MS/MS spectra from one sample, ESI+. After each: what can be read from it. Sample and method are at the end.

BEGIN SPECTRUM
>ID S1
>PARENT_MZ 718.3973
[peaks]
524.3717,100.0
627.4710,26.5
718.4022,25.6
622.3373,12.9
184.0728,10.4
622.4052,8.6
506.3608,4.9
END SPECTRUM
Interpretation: Ranked ion formulas (unconfirmed): C39H60NO9S+ (80% of fragment height). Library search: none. Eluted at 147 s.

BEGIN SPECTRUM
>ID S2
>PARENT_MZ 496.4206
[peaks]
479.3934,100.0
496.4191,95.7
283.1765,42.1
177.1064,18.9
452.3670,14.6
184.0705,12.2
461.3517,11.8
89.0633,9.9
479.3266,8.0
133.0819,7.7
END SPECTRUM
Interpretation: Best ion formula, uncertain: C26H58NO7+. Eluted at 158 s.
Structure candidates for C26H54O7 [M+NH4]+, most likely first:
- 3,6,9,12,15,18-Hexaoxadotriacontan-1-ol, CCCCCCCCCCCCCCOCCOCCOCCOCCOCCOCCO 0.30
- none of these 0.70
Peak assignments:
- 496.4191 C26H58NO7+ precursor
- 479.3934 C26H55O7+ (NH3 lost)
- 283.1765 C12H27O7+

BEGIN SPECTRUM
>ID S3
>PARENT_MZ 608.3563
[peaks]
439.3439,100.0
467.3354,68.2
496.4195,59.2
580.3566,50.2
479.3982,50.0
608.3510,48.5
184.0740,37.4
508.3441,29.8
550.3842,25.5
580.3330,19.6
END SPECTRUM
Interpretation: Best ion formula, uncertain: C29H55NO10P+. A better scan would help confirm this. Eluted at 158 s.

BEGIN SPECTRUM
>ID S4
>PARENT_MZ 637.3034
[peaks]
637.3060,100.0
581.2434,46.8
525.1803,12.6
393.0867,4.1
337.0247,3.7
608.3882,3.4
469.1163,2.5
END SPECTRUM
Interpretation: Best ion formula, uncertain: C33H51O8P2+. Another ion of the same compound would help confirm this. Eluted at 158 s.
Peak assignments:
- 637.3060 C33H51O8P2+ precursor
- 581.2434 C29H43O8P2+ (C4H8 lost)
- 525.1803 C25H35O8P2+
- 469.1163 C21H27O8P2+
- 393.0867 C15H23O8P2+

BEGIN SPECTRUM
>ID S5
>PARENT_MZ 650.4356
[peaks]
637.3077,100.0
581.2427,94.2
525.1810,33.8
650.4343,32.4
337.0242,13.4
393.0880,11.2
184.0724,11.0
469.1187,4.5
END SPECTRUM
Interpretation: Best ion formula, uncertain: C33H65NO9P+. A better scan would help confirm this. Much of the strong signal is not assigned to this ion. Eluted at 159 s.

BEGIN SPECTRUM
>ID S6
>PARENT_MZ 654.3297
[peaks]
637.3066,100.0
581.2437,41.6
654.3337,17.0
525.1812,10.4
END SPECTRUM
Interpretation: [M+NH4]+ of C33H50O8P2; best candidate, uncertain: CC(C)(C)c1ccc(OP2(=O)OCC3(CO2)COP(=O)(Oc2ccc(C(C)(C)C)cc2C(C)(C)C)OC3)c(C(C)(C)C)c1. Eluted at 159 s.
Structure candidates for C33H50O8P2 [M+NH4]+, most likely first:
- CC(C)(C)c1ccc(OP2(=O)OCC3(CO2)COP(=O)(Oc2ccc(C(C)(C)C)cc2C(C)(C)C)OC3)c(C(C)(C)C)c1 0.63
- none of these 0.37
Peak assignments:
- 654.3337 C33H54NO8P2+ precursor
- 637.3066 C33H51O8P2+ (NH3 lost)
- 581.2437 C29H43O8P2+ (C4H11N lost)
- 525.1812 C25H35O8P2+

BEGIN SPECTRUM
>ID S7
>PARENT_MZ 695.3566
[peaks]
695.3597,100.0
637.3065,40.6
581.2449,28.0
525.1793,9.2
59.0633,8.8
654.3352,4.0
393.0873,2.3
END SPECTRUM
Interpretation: Best ion formula, uncertain: C35H57N2O8P2+. Another ion of the same compound would help confirm this. Eluted at 159 s.
Peak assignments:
- 695.3597 C35H57N2O8P2+ precursor
- 654.3352 C33H54NO8P2+ (C2H3N lost)
- 637.3065 C33H51O8P2+ (C2H6N2 lost)
- 581.2449 C29H43O8P2+
- 525.1793 C25H35O8P2+
- 393.0873 C15H23O8P2+

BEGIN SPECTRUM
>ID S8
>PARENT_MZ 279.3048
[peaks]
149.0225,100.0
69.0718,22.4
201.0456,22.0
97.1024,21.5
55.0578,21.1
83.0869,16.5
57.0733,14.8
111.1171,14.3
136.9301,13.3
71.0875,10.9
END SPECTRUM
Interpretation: Composition C20H39+; not identified further. Much of the strong signal is not assigned to this ion. Eluted at 160 s.

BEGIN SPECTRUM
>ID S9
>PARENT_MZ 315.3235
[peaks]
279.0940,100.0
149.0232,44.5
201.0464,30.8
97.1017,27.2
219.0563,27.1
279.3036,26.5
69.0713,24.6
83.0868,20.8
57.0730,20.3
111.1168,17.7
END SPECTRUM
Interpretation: Losses from the precursor: 2 H2O to 279.3036. By mass alone: 111.1168 C8H15+, 97.1017 C7H13+. Formula: undetermined. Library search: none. Eluted at 161 s.

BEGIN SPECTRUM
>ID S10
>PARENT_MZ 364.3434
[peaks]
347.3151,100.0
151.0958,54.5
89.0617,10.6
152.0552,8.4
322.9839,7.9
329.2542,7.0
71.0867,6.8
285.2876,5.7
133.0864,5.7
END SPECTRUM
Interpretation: C20H46NO4+; most likely C20H42O4 as [M+NH4]+. No structure assigned. A better scan would help confirm this. Eluted at 166 s.
Structure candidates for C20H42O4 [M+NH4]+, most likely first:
- 2-[2-(2-tetradecoxyethoxy)ethoxy]ethanol, CCCCCCCCCCCCCCOCCOCCOCCO 0.32
- none of these 0.68
Peak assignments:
- 347.3151 C20H43O4+ (NH3 lost)
- 151.0958 C6H15O4+

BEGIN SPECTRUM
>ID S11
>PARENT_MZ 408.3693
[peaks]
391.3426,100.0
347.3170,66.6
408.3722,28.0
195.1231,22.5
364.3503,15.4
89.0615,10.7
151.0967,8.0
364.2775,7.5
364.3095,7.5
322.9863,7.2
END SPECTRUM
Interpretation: [M+NH4]+ of C22H46O5; a weak lead is 2-[2-[2-(2-tetradecoxyethoxy)ethoxy]ethoxy]ethanol, CCCCCCCCCCCCCCOCCOCCOCCOCCO or something close to it. Eluted at 166 s.
Structure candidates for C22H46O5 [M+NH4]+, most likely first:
- 2-[2-[2-(2-tetradecoxyethoxy)ethoxy]ethoxy]ethanol, CCCCCCCCCCCCCCOCCOCCOCCOCCO 0.56
- none of these 0.44
Peak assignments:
- 408.3722 C22H50NO5+ precursor
- 391.3426 C22H47O5+ (NH3 lost)
- 347.3170 C20H43O4+ (C2H7NO lost)
- 195.1231 C8H19O5+
- 151.0967 C6H15O4+

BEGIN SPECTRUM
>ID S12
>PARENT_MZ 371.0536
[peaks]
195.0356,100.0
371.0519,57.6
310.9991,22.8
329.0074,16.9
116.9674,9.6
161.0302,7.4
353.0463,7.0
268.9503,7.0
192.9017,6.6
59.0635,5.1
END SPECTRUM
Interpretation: Likely metal adduct ion. Eluted at 170 s.

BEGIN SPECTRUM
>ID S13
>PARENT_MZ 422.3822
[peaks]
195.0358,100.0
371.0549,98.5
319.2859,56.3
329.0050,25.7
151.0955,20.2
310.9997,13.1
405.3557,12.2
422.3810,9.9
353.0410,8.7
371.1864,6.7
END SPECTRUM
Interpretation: Composition C23H52NO5+; not identified further. A better scan would help confirm this. Much of the strong signal is not assigned to this ion. Eluted at 170 s.

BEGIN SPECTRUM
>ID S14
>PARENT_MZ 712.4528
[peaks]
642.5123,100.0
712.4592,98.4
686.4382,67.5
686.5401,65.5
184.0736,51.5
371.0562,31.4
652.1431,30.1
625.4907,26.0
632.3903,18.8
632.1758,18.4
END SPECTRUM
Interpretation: Best ion formula, uncertain: C38H67NO9P+. Eluted at 172 s.

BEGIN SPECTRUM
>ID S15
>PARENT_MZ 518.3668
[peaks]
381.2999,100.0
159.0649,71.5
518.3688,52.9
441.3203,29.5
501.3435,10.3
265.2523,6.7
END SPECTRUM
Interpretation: [M+NH4]+ of C27H48O8; a weak lead is 2,3-diacetyloxypropyl 12-acetyloxyoctadecanoate, CCCCCCC(CCCCCCCCCCC(=O)OCC(COC(C)=O)OC(C)=O)OC(C)=O or something close to it. Eluted at 174 s.
Structure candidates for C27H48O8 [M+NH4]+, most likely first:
- 2,3-diacetyloxypropyl 12-acetyloxyoctadecanoate, CCCCCCC(CCCCCCCCCCC(=O)OCC(COC(C)=O)OC(C)=O)OC(C)=O 0.39
- 1,3-diacetyloxypropan-2-yl 12-acetyloxyoctadecanoate, CCCCCCC(CCCCCCCCCCC(=O)OC(COC(C)=O)COC(C)=O)OC(C)=O 0.07
- 2,3-diacetyloxypropyl 10-acetyloxyoctadecanoate, CCCCCCCCC(CCCCCCCCC(=O)OCC(COC(C)=O)OC(C)=O)OC(C)=O 0.04
- none of these 0.50
Peak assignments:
- 518.3688 C27H52NO8+ precursor
- 501.3435 C27H49O8+ (NH3 lost)
- 441.3203 C25H45O6+ (C2H7NO2 lost)
- 381.2999 C23H41O4+
- 265.2523 C18H33O+
- 159.0649 C7H11O4+

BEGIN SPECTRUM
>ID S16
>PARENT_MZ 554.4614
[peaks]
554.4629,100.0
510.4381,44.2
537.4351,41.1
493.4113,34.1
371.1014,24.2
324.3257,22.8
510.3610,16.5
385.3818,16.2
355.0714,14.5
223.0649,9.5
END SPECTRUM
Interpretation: Composition C29H64NO8+; not identified further. A better scan would help confirm this. Eluted at 179 s.

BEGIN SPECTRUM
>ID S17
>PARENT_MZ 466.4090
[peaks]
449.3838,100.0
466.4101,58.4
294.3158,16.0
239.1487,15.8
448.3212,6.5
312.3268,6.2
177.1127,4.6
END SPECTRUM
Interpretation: [M+NH4]+ of C25H52O6; a weak lead is CCCCCCCCCCCCCCCOCCOCCOCCOCCOCCO or something close to it. Likely class: Organooxygen compounds. Eluted at 184 s.
Structure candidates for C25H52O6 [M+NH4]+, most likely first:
- CCCCCCCCCCCCCCCOCCOCCOCCOCCOCCO 0.55
- none of these 0.45
Peak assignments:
- 466.4101 C25H56NO6+ precursor
- 449.3838 C25H53O6+ (NH3 lost)
- 239.1487 C10H23O6+

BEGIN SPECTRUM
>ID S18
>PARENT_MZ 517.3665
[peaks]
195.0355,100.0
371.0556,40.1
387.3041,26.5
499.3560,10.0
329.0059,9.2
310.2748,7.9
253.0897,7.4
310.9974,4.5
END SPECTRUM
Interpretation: C27H53N2O5S+; most likely C27H52N2O5S as [M+H]+. No structure assigned. A better scan would help confirm this. Eluted at 186 s.
Structure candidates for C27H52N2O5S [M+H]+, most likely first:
- CCCCCCCCCCCCCCCC(=O)SCCNC(=O)CCNC(=O)C(O)C(C)(C)CO (in silico) 0.14
- none of these 0.86
Peak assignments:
- 499.3560 C27H51N2O4S+ (H2O lost)
- 387.3041 C21H43N2O2S+
- 310.2748 C19H36NO2+
- 253.0897 C13H17O3S+
- 195.0355 C9H9NO2S+•

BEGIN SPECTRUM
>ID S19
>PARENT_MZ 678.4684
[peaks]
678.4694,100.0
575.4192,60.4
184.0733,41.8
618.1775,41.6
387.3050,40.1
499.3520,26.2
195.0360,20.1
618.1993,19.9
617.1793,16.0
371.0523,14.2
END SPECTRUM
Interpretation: Best ion formula, uncertain: C35H69NO9P+. A better scan would help confirm this. Eluted at 187 s.

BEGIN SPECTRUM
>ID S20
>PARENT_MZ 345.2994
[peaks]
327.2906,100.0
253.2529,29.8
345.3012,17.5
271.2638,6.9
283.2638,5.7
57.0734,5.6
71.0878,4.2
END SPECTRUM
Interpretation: Tentatively the lipid MG 17:0 (C20H40O4, [M+H]+). Eluted at 189 s.
Peak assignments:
- 345.3012 C20H41O4+ precursor
- 327.2906 C20H39O3+ (H2O lost)
- 283.2638 C18H35O2+ (C2H6O2 lost)
- 271.2638 C17H35O2+ (C3H6O2 lost)
- 253.2529 C17H33O+ (C3H8O3 lost)

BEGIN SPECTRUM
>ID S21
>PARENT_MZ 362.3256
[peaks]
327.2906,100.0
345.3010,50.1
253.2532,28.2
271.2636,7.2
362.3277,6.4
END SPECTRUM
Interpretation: Probably MG 17:0, C20H40O4, as [M+NH4]+. Eluted at 191 s.
Peak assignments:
- 362.3277 C20H44NO4+ precursor
- 345.3010 C20H41O4+ (NH3 lost)
- 327.2906 C20H39O3+ (H2O + NH3 lost)
- 271.2636 C17H35O2+ (C3H9NO2 lost)
- 253.2532 C17H33O+

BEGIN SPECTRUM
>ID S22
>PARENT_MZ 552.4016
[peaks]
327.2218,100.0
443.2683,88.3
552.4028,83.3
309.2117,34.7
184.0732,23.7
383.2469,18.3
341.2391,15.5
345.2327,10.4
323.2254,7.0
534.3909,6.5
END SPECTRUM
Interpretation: Best ion formula, uncertain: C28H59NO7P+. A better scan would help confirm this. Much of the strong signal is not assigned to this ion. Eluted at 193 s.

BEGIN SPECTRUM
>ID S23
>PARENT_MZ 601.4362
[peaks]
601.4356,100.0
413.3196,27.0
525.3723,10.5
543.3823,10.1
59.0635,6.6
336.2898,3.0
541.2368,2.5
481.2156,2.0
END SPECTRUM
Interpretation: Ranked ion formulas (unconfirmed): C39H57N2O3+ (58% of fragment height). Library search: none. Eluted at 198 s.

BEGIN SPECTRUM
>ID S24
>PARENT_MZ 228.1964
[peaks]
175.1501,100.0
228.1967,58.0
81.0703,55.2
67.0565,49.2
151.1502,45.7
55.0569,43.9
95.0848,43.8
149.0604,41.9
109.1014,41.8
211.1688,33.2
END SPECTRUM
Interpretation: By mass alone: 109.1014 C8H13+, 95.0848 C7H11+, 81.0703 C6H9+. Formula: undetermined. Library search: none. Eluted at 198 s.

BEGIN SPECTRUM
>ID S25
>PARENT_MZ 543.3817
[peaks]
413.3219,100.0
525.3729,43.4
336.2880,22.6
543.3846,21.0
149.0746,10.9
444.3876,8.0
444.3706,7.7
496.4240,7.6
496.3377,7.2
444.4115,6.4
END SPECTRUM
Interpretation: Best ion formula, uncertain: C29H55N2O5S+. Eluted at 199 s.
Structure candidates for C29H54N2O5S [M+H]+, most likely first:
- CCCCCCCCC=CCCCCCCCC(=O)SCCNC(=O)CCNC(=O)C(O)C(C)(C)CO (in silico) 0.15
- none of these 0.85
Peak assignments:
- 543.3846 C29H55N2O5S+ precursor
- 525.3729 C29H53N2O4S+ (H2O lost)
- 444.3876 C26H54NO2S+ (C3HNO3 lost)
- 444.3706 C25H50NO5+ (C4H5NS lost)
- 149.0746 C5H13N2OS+

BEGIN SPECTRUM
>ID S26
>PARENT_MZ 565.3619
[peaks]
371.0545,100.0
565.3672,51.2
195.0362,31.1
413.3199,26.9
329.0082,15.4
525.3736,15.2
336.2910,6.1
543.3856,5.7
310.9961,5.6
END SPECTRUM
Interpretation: Best ion formula, uncertain: C29H54N2NaO5S+. Another ion of the same compound would help confirm this. Eluted at 199 s.

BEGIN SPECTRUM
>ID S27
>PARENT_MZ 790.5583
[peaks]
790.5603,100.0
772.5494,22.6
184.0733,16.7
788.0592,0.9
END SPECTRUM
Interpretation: Best ion formula, uncertain: C42H81NO10P+. Eluted at 214 s.
Peak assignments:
- 790.5603 C42H81NO10P+ precursor
- 772.5494 C42H79NO9P+ (H2O lost)
- 184.0733 C5H15NO4P+

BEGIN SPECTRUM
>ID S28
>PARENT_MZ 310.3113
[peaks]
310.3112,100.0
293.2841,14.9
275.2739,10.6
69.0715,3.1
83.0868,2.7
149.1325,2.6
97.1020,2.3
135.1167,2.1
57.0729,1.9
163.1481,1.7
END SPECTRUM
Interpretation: Best ion formula, uncertain: C20H40NO+. Eluted at 215 s.
Peak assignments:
- 310.3112 C20H40NO+ precursor
- 293.2841 C20H37O+ (NH3 lost)
- 275.2739 C20H35+ (H2O + NH3 lost)
- 163.1481 C12H19+
- 149.1325 C11H17+
- 135.1167 C10H15+
- 97.1020 C7H13+

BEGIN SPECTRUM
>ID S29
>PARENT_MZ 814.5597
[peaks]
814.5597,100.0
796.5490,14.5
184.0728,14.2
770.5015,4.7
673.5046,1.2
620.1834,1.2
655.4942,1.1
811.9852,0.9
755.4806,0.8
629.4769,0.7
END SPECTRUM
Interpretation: Best ion formula, uncertain: C44H81NO10P+. Eluted at 221 s.
Peak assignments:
- 814.5597 C44H81NO10P+ precursor
- 796.5490 C44H79NO9P+ (H2O lost)
- 184.0728 C5H15NO4P+

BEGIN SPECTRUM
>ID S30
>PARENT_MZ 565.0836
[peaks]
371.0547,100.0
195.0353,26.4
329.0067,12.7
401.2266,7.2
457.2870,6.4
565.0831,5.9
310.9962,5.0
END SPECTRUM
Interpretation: Ranked ion formulas (unconfirmed): C16H27N2O16P2+ (78% of fragment height). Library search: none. Eluted at 224 s.

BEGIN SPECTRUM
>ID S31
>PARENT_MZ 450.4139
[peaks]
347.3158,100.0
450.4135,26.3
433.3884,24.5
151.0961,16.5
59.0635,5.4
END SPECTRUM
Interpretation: Best ion formula, uncertain: C25H56NO5+. Eluted at 225 s.
Peak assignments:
- 450.4135 C25H56NO5+ precursor
- 433.3884 C25H53O5+ (NH3 lost)
- 347.3158 C20H43O4+
- 151.0961 C6H15O4+

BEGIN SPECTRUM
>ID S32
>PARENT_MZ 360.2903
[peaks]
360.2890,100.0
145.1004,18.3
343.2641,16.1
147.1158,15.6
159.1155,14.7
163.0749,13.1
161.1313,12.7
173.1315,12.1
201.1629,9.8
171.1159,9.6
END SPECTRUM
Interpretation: Best ion formula, uncertain: C23H38NO2+. A better scan would help confirm this. Eluted at 228 s.

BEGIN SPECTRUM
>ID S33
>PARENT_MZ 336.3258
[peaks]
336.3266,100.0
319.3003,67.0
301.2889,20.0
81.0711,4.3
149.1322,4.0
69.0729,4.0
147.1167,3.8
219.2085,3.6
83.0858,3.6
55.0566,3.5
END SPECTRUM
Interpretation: Best ion formula, uncertain: C22H42NO+. Eluted at 232 s.
Peak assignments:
- 336.3266 C22H42NO+ precursor
- 319.3003 C22H39O+ (NH3 lost)
- 301.2889 C22H37+ (H2O + NH3 lost)
- 149.1322 C11H17+
- 147.1167 C11H15+
- 83.0858 C6H11+

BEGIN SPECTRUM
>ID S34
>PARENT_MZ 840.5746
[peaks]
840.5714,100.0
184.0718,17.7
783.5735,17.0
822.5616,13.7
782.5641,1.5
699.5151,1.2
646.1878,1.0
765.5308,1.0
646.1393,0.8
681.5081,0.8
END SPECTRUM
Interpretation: Best ion formula, uncertain: C46H83NO10P+. Eluted at 237 s.

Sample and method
Sample origin: Rattus norvegicus
Preparation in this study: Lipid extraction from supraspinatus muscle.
Sample: setting: right shoulder; health: rotator cuff tear; time: 60 days after surgery; material: supraspinatus muscle
Data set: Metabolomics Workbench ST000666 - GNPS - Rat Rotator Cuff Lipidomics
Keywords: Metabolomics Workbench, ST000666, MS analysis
